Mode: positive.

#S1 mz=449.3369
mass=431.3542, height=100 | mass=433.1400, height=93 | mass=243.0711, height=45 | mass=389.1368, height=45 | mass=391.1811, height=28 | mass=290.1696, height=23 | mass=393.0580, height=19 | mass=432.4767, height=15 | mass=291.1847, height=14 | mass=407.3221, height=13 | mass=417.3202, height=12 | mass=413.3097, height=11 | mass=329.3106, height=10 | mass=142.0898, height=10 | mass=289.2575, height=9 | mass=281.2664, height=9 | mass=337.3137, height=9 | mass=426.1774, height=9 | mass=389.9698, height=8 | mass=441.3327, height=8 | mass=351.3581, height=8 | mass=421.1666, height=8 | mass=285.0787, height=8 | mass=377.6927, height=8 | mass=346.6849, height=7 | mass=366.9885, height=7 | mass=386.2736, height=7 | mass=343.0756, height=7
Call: Tentative composition C26H45N2O4+. This scan alone may not settle the call. Much of the strong signal is not assigned to this ion. RT 664 s.

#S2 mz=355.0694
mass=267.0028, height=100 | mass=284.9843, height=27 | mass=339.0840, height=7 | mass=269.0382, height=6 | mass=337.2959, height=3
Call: Reads as siloxane background ion. This scan alone may not settle the call. RT 666 s.

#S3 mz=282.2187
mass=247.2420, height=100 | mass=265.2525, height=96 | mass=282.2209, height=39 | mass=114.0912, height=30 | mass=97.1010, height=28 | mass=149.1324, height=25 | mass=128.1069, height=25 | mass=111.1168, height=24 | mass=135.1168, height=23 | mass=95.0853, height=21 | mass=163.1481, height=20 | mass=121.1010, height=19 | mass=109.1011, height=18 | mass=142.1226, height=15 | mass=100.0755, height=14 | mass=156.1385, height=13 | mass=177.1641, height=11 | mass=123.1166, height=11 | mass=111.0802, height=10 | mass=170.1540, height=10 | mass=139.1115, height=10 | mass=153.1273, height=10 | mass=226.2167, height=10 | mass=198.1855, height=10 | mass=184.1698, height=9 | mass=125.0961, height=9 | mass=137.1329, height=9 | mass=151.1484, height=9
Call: Low-mass fragments fit 170.1540 C10H20NO+, 163.1481 C12H19+, 156.1385 C9H18NO+, 153.1273 C10H17O+, 151.1484 C11H19+, 149.1324 C11H17+, 142.1226 C8H16NO+, 137.1329 C10H17+, 135.1168 C10H15+, 128.1069 C7H14NO+, 125.0961 C8H13O+, 123.1166 C9H15+, 121.1010 C9H13+, 111.1168 C8H15+, 109.1011 C8H13+, 97.1010 C7H13+, 95.0853 C7H11+. No confident formula. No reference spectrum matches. RT 676 s.

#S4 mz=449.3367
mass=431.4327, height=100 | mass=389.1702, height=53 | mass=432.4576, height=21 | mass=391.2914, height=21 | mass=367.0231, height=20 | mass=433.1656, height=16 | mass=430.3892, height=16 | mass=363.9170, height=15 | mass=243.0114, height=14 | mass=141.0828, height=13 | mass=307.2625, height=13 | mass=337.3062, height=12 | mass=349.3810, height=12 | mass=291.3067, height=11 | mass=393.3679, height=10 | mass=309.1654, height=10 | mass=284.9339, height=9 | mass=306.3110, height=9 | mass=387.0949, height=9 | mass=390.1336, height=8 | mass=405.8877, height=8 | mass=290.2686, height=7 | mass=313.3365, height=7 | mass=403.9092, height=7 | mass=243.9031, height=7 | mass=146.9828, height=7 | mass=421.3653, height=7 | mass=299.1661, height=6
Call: Tentative composition C26H45N2O4+. This scan alone may not settle the call. Much of the strong signal is not assigned to this ion. RT 685 s.

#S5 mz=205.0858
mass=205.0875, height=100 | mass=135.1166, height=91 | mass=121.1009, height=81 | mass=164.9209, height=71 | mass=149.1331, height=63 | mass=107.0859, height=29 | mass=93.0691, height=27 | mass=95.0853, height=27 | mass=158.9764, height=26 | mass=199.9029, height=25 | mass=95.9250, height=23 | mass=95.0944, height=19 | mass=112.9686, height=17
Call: Ion formula C12H13O3+; adduct and structure open. This scan alone may not settle the call. RT 687 s.

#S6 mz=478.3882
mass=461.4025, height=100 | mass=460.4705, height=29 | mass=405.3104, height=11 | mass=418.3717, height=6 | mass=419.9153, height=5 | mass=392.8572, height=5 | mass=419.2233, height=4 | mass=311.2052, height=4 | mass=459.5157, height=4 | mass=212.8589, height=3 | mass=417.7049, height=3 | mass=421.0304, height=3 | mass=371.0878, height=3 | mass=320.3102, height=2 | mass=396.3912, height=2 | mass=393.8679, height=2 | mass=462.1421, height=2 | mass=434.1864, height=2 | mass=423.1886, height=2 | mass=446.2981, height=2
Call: Tentative composition C29H52NO4+. This scan alone may not settle the call. Much of the strong signal is not assigned to this ion. RT 704 s.

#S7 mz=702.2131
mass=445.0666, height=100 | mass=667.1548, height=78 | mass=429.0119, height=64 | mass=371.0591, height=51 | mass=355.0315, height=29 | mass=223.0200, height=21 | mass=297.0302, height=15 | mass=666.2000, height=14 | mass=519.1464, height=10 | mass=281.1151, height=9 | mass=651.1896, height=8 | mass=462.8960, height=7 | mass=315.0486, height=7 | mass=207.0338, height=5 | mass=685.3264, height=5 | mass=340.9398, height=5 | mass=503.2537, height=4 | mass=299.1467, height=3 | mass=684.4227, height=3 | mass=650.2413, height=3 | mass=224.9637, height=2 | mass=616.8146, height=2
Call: Reads as siloxane background ion. This scan alone may not settle the call. RT 710 s.

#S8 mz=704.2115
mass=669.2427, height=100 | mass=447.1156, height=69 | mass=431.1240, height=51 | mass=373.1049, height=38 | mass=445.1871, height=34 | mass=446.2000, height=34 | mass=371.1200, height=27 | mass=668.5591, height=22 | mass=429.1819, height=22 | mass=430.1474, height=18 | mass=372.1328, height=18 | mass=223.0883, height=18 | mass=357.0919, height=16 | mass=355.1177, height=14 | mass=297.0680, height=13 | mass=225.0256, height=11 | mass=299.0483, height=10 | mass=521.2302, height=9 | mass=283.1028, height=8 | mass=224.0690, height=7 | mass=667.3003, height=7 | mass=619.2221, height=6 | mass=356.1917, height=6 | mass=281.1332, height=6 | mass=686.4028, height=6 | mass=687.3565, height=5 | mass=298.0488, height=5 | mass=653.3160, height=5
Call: Reads as siloxane background ion. This scan alone may not settle the call. RT 711 s.

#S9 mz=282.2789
mass=282.2794, height=100 [C18H36NO+ precursor] | mass=247.2424, height=33 [C18H31+ loss of H2O + NH3] | mass=265.2528, height=31 [C18H33O+ loss of NH3] | mass=97.1010, height=11 [C7H13+] | mass=135.1170, height=9 [C10H15+] | mass=114.0913, height=9 [C6H12NO+] | mass=149.1326, height=9 [C11H17+] | mass=111.1168, height=8 [C8H15+] | mass=128.1071, height=8 [C7H14NO+] | mass=109.1012, height=6 [C8H13+] | mass=163.1483, height=6 | mass=95.0854, height=6 [C7H11+] | mass=121.1012, height=6 [C9H13+] | mass=142.1228, height=6 [C8H16NO+] | mass=156.1385, height=5 [C9H18NO+] | mass=100.0756, height=5 [C5H10NO+] | mass=177.1641, height=4 | mass=123.1170, height=4 [C9H15+] | mass=111.0805, height=4 [C7H11O+] | mass=125.0962, height=4 [C8H13O+] | mass=139.1119, height=4 [C9H15O+] | mass=191.1798, height=4 | mass=170.1542, height=4 [C10H20NO+] | mass=184.1698, height=4 [C11H22NO+ loss of C7H14] | mass=212.2014, height=3 [C13H26NO+ loss of C5H10] | mass=198.1854, height=3 [C12H24NO+ loss of C6H12] | mass=153.1276, height=3 [C10H17O+] | mass=226.2170, height=3 [C14H28NO+ loss of C4H8]
Call: Tentatively the lipid FA 18:1 amide (C18H35NO, [M+H]+). RT 714 s.

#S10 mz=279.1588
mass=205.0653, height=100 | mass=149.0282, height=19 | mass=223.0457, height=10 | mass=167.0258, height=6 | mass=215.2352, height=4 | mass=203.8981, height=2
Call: Ion formula C16H23O4+; adduct and structure open. This scan alone may not settle the call. Much of the strong signal is not assigned to this ion. RT 718 s.

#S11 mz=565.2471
mass=509.1857, height=100 [C25H35O7P2+ loss of C4H8] | mass=223.0522, height=73 [C11H12O3P+] | mass=279.1147, height=61 [C15H20O3P+] | mass=453.1233, height=59 [C21H27O7P2+] | mass=271.2059, height=36 [C19H27O+] | mass=565.2485, height=32 [C29H43O7P2+ precursor] | mass=215.1433, height=31 [C15H19O+] | mass=335.1776, height=17 [C19H28O3P+] | mass=397.0607, height=12 [C17H19O7P2+] | mass=377.0917, height=10 [C15H23O7P2+] | mass=297.1252, height=9 [C15H22O4P+] | mass=159.0806, height=9 [C11H11O+] | mass=241.0630, height=8 [C11H14O4P+] | mass=213.1640, height=7 [C16H21+] | mass=193.0415, height=7 | mass=243.1746, height=6 [C17H23O+] | mass=175.0155, height=3 | mass=104.1068, height=3 | mass=197.1329, height=3 | mass=205.0413, height=2 | mass=231.0785, height=2 | mass=321.0290, height=2 | mass=187.1121, height=2
Call: Tentative composition C29H43O7P2+. RT 719 s.

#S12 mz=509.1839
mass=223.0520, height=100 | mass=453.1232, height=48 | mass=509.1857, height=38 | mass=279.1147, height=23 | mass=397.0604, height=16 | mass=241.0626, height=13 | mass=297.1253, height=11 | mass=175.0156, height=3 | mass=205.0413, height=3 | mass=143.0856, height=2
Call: Reads as metal adduct ion. RT 722 s.

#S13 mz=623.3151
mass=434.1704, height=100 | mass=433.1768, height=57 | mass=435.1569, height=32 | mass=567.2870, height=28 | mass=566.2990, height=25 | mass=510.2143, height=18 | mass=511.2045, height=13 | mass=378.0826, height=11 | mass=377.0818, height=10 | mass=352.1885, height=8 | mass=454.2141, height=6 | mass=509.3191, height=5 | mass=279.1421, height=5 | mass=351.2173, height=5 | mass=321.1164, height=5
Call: Tentative composition C33H51O7P2+. What was isolated is the M+2 isotope of that ion. RT 729 s.

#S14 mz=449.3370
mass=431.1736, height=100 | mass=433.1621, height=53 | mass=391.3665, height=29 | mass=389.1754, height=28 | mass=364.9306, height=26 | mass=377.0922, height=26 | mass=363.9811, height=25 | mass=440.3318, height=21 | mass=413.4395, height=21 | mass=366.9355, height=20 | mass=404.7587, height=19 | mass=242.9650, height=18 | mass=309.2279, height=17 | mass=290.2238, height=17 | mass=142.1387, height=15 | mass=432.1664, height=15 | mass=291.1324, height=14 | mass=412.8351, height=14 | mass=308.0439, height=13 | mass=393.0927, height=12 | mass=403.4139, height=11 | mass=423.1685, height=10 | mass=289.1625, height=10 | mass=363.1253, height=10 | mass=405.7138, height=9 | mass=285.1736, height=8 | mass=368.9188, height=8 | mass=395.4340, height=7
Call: Tentative composition C26H45N2O4+. This scan alone may not settle the call. Much of the strong signal is not assigned to this ion. RT 741 s.

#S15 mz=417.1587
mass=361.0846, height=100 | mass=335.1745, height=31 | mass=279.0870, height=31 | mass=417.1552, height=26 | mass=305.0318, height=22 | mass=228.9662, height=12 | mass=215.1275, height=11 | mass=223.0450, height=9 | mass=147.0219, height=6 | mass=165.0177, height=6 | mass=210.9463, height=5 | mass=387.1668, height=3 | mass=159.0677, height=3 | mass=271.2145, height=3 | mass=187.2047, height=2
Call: Tentative composition C19H31O6P2+. This scan alone may not settle the call. RT 752 s.

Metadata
Sample origin: Homo sapiens
Preparation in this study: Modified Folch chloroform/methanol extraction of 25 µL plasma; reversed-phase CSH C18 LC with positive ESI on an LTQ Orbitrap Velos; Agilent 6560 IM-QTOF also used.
Extract: modified Folch chloroform/methanol
Material: plasma
Method: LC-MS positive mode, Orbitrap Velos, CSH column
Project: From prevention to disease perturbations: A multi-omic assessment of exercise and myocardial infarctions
